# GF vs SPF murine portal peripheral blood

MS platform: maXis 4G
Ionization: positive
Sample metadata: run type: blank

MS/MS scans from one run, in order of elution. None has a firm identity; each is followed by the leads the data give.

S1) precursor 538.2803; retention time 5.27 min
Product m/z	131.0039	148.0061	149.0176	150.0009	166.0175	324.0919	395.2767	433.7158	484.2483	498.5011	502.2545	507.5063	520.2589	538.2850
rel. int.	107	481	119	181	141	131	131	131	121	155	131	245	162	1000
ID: Ion C26H45NNaO7S+, likely [M+Na]+ of C26H45NO7S; structure open.

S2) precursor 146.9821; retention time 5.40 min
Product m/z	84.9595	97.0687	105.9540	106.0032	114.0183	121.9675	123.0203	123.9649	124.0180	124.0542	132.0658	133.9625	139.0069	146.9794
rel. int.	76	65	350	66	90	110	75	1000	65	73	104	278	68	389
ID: Likely inorganic or metal-containing ion. This scan alone may not settle the call.

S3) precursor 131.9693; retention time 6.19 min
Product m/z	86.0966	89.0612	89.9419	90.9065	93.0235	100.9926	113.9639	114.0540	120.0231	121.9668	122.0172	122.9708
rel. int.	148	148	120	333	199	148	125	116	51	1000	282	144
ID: Likely inorganic or metal-containing ion.

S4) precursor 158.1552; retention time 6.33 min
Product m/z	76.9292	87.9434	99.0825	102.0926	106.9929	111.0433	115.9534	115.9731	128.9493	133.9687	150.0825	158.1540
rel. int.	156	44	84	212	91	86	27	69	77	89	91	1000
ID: Neutral losses: C4H8 to 102.0926, C3H9N to 99.0825.

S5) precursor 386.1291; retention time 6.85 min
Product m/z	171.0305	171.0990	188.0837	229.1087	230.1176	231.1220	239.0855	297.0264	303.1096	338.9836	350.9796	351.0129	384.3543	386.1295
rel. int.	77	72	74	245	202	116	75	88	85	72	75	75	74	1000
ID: Tentative composition C18H20N5O3S+. This scan alone may not settle the call.
Peak assignments: 188.0837 = C10H10N3O+; 229.1087 = C12H13N4O+; 230.1176 = C12H14N4O+•; 231.1220 = C15H19S+; 239.0855 = C11H15N2O2S+; 386.1295 = precursor
Structure candidates for C18H19N5O3S [M+H]+, most likely first: 10% COc1ccc(C)c(Nc2nccnc2NS(=O)(=O)c2cccc(N)c2)c1; 90% something else

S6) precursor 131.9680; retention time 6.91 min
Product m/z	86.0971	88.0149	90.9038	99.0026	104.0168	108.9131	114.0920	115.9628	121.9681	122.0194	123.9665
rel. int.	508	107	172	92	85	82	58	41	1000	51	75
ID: Likely inorganic or metal-containing ion.

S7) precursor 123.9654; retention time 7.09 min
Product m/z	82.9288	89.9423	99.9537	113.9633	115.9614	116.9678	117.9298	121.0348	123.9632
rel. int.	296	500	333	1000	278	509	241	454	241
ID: Likely inorganic or metal-containing ion.

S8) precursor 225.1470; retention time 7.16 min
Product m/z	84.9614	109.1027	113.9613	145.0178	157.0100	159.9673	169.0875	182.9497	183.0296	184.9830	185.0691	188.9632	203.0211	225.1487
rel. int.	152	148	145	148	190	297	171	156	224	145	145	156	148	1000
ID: No confident match or formula.

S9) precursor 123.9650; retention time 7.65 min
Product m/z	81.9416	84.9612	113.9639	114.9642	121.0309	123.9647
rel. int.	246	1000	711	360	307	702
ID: Likely inorganic or metal-containing ion.

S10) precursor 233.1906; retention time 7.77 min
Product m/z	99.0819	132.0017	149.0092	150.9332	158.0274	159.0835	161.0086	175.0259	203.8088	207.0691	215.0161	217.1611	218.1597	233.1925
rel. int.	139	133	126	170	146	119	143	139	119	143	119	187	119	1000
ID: Tentative composition C16H25O+.

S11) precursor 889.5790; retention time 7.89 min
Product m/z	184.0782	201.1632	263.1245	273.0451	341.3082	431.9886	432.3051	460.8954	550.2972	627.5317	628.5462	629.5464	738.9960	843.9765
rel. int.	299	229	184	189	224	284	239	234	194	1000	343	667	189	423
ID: A weak lead: PI 38:3, C47H85O13P, [M+H]+.

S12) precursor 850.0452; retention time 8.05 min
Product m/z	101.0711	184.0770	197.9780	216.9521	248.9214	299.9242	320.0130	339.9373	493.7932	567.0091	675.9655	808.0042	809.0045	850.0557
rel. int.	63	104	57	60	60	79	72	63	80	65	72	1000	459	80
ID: Neutral losses: C3H6 to 808.0042.

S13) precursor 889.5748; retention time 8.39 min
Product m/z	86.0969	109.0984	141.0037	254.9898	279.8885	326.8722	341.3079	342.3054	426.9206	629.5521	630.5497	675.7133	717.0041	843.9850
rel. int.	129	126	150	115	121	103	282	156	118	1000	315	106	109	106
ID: Unassigned.

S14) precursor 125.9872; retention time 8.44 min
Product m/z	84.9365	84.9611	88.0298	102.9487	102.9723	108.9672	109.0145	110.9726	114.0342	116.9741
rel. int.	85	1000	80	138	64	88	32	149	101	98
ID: Likely inorganic or metal-containing ion. This scan alone may not settle the call.

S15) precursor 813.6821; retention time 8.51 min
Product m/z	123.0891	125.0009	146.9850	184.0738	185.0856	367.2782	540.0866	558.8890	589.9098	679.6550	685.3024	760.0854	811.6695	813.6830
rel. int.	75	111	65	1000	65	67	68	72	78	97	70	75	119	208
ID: Ion C47H94N2O6P+, likely [M+H]+ of C47H93N2O6P; structure open. Class: Sphingolipids.
Peak assignments: 125.0009 = C2H6O4P+; 146.9850 = C4H4O4P+; 184.0738 = C5H15NO4P+; 813.6830 = precursor
